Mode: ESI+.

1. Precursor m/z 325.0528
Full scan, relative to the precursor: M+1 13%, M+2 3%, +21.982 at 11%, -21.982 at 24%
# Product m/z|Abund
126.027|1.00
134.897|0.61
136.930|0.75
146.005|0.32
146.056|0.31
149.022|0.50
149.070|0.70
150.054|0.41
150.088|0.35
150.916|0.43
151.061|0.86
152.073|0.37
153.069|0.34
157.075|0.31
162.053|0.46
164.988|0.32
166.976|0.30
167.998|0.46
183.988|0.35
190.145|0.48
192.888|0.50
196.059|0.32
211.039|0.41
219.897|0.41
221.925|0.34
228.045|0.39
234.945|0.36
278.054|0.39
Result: Losses from the precursor: C6H8O6 to 149.022. Retention time: 1.1 min. Collision energy 15.

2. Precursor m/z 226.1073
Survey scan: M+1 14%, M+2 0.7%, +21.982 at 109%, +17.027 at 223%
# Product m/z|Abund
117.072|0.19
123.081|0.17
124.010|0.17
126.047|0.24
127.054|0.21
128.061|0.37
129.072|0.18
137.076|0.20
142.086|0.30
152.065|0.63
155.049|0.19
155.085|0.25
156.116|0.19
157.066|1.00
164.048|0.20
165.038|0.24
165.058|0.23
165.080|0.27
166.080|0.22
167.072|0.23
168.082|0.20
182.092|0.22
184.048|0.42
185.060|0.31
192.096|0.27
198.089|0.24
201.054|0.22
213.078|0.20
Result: Best ion formula, uncertain: C11H16NO4+. Another ion of the same compound would help confirm this. Much of the strong signal is not assigned to this ion. Retention time: 2.4 min. Collision energy 15.

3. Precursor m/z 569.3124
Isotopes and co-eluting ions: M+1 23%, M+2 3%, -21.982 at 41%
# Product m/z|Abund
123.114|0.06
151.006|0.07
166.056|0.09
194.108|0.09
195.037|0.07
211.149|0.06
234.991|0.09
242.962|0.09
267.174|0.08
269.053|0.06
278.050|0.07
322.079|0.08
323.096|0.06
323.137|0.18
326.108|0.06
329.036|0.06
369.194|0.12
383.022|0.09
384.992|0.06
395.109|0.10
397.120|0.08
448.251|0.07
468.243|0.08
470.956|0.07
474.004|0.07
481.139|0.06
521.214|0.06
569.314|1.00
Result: Best ion formula, uncertain: C24H50NaO13+. Another ion of the same compound would help confirm this. Retention time: 2.8 min. Collision energy 15.

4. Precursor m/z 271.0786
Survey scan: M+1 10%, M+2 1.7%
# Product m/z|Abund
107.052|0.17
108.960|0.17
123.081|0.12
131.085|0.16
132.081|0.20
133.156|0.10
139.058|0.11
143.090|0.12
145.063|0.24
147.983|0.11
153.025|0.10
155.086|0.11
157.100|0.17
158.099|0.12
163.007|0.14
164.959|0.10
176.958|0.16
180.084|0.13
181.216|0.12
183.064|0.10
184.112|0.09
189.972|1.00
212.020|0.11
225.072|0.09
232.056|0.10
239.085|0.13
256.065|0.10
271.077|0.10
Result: Best ion formula, uncertain: C15H12NO4+. The selected precursor is its M+1 isotope peak. Retention time: 2.9 min. Collision energy 15.

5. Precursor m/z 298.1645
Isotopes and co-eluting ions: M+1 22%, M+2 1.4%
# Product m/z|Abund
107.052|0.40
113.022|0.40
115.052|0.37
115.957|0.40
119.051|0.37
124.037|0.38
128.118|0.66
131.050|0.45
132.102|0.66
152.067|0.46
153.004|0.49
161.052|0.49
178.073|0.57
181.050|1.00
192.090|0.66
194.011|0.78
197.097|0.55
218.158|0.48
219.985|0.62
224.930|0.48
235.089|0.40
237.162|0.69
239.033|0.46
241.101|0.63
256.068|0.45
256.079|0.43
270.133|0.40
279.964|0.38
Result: Best ion formula, uncertain: C15H24NO5+. A better scan would help confirm this. Much of the strong signal is not assigned to this ion. Retention time: 3.0 min. Collision energy 15.

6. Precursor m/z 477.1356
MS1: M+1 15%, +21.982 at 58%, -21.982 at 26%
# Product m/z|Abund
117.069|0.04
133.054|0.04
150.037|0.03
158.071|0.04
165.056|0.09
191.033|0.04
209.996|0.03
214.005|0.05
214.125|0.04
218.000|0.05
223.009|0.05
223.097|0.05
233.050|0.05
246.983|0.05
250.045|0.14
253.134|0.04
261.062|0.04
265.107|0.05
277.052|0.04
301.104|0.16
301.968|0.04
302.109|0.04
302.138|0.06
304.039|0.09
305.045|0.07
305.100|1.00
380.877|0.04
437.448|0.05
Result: Formula candidates: C18H25N2O13+, score 0.11. Losses from the precursor: C6H8O6 to 301.104. Retention time: 3.7 min. Collision energy 15.

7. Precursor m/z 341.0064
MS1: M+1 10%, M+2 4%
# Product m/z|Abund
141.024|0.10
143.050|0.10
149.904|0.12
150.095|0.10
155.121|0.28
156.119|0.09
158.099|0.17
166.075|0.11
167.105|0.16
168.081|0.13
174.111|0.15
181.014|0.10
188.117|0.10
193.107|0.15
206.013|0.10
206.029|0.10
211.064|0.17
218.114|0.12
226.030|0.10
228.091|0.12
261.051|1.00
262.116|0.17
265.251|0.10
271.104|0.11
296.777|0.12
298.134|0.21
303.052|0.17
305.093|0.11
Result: Losses from the precursor: SO3 to 261.051. Retention time: 3.9 min. Collision energy 15.

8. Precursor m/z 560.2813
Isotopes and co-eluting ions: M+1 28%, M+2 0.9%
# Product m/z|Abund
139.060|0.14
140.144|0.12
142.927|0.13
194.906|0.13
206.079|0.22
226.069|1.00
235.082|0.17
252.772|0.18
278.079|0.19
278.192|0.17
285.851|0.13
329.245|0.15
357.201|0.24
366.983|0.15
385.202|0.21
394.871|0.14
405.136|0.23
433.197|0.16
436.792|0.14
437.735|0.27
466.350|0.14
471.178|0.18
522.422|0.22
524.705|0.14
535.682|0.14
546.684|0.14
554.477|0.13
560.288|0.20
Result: Losses from the precursor: C8H13NO5 to 357.201. Fragments with one fitting formula: 140.144 C9H18N+. Retention time: 4.3 min. Collision energy 15.

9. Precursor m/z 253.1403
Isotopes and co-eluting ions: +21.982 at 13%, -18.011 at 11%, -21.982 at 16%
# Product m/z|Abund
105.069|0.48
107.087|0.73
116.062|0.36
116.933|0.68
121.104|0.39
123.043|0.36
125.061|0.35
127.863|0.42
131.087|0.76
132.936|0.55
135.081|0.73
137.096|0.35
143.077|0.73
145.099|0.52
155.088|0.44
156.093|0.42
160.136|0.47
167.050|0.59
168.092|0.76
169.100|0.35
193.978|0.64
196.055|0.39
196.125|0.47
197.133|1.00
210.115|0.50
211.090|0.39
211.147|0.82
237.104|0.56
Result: Not annotated. Retention time: 4.4 min. Collision energy 15.

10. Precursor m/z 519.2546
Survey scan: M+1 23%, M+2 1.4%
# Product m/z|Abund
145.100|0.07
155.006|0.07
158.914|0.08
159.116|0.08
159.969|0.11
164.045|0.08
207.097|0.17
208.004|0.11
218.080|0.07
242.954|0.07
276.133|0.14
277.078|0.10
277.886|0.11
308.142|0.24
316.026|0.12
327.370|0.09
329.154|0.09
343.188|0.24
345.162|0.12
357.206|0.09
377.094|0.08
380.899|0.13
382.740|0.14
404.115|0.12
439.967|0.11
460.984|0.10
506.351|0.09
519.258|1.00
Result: Losses from the precursor: C6H10O5 to 357.206. Retention time: 4.5 min. Collision energy 15.

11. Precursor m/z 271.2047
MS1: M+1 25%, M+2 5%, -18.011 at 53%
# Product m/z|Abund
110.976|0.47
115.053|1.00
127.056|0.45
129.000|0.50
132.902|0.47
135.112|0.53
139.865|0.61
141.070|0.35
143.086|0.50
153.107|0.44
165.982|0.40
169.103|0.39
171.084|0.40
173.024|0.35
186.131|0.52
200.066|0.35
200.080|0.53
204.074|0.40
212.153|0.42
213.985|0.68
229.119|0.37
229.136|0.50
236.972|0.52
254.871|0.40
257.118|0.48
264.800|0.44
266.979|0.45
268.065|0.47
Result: Fragments with one fitting formula: 143.086 C11H11+, 141.070 C11H9+. Retention time: 4.5 min. Collision energy 15.

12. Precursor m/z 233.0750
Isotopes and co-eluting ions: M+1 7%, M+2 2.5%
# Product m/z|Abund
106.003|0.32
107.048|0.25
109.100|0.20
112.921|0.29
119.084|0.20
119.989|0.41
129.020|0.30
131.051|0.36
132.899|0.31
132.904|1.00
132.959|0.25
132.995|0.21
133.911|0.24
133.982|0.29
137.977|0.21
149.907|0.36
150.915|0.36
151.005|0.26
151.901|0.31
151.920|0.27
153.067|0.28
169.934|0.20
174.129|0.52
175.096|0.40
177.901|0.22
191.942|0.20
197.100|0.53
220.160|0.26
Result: No annotation. Retention time: 5.0 min. Collision energy 15.

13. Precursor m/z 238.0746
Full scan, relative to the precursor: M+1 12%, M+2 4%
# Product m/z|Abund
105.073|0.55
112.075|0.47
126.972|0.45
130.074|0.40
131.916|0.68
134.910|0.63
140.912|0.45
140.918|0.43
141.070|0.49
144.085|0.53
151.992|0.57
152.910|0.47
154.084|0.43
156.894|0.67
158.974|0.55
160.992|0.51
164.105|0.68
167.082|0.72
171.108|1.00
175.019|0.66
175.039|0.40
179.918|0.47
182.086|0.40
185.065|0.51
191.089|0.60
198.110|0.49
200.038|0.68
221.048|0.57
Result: Losses from the precursor: NH3 to 221.048. Retention time: 5.7 min. Collision energy 15.

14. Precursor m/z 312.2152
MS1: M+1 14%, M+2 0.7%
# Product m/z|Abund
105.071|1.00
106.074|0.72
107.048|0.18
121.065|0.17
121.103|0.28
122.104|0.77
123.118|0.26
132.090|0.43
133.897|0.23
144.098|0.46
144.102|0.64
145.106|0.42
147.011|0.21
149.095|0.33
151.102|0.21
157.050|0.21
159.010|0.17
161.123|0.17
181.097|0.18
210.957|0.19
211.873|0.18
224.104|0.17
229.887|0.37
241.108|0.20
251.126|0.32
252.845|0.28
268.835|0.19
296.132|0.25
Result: Best ion formula, uncertain: C17H30NO4+. A better scan would help confirm this. Much of the strong signal is not assigned to this ion. Retention time: 6.0 min. Collision energy 15.

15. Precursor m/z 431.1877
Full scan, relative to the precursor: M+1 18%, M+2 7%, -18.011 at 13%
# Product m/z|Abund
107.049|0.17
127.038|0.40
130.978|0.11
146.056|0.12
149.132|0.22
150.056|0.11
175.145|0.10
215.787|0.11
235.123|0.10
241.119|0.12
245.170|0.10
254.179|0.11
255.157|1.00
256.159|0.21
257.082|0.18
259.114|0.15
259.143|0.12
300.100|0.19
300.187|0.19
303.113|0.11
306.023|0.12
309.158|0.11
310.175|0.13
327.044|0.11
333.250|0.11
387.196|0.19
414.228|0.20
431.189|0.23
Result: Losses from the precursor: CO2 to 387.196, C6H8O6 to 255.157. Retention time: 6.1 min. Collision energy 15.

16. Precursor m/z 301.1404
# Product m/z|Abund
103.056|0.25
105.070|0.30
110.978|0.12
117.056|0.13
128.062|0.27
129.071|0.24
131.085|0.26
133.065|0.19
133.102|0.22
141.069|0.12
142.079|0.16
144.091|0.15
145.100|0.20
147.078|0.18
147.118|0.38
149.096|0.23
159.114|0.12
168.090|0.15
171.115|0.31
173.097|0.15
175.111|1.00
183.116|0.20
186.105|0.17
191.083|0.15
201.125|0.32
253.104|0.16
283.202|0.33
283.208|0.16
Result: Best ion formula, uncertain: C16H22NaO4+. Estimated probability 0.69. The spectrum may be mixed. Retention time: 6.2 min. Collision energy 15.
Annotated peaks: 105.070: C8H9+ (loss of C8H13NaO4) | 117.056: C5H9O3+ (loss of C11H13NaO) | 129.071: C10H9+ (loss of C6H13NaO4) | 131.085: C10H11+ (loss of C6H11NaO4) | 133.065: C9H9O+ (loss of C7H13NaO3) | 133.102: C10H13+ (loss of C6H9NaO4) | 147.078: C8H12NaO+ (loss of C8H10O3) | 147.118: C11H15+ (loss of C5H7NaO4) | 149.096: C10H13O+ (loss of C6H9NaO3) | 173.097: C12H13O+ (loss of C4H9NaO3) | 175.111: C12H15O+ (loss of C4H7NaO3) | 201.125: C12H18NaO+ (loss of C4H4O3)

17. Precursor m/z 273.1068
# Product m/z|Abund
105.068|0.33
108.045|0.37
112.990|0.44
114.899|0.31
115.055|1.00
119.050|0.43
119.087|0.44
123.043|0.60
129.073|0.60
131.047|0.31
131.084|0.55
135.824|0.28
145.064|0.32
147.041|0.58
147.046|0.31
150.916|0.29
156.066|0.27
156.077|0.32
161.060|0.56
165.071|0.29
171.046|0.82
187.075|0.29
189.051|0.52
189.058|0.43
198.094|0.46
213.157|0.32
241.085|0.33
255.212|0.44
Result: Fragments with one fitting formula: 119.087 C9H11+, 115.055 C9H7+. The spectrum may be mixed. Retention time: 6.2 min. Collision energy 15.

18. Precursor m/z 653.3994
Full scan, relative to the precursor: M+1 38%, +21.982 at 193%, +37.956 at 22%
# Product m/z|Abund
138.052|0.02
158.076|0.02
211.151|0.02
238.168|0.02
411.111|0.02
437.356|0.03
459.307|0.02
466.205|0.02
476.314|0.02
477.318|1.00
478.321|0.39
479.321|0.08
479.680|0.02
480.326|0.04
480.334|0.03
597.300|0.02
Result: Likely formula C34H56N2O10 ([M+H]+, ion C34H57N2O10+). Likely class: Steroids and steroid derivatives. A better scan would help confirm this. Estimated probability 0.92. Retention time: 6.4 min. Collision energy 15.
Annotated peaks: 479.321: C24H47O9+ (loss of C10H10N2O)
Chance of each structure for C34H56N2O10 [M+H]+: CC(=O)NC1C(OC2CC3CC(O)CCC3(C)C3CCC4(C)C(C(C)CCC(=O)NCC(=O)O)CCC4C23)OC(CO)C(O)C1O, p=30% | CC(=O)NC1C(OC2CCC3(C)C(C2)CC(O)C2C3CCC3(C)C(C(C)CCC(=O)NCC(=O)O)CCC23)OC(CO)C(O)C1O, p=18% | other, p=52%

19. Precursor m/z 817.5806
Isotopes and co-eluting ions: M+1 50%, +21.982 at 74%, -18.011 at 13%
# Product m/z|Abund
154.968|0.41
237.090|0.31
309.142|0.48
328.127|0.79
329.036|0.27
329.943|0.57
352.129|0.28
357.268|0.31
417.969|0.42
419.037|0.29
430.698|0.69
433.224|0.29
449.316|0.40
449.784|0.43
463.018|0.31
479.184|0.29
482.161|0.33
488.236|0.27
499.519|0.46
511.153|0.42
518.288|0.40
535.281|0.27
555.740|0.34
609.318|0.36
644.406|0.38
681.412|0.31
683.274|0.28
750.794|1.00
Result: Best ion formula, uncertain: C48H81O10+. A better scan would help confirm this. Much of the strong signal is not assigned to this ion. Retention time: 6.8 min. Collision energy 15.

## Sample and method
MS platform: Waters SYNAPT G2-S
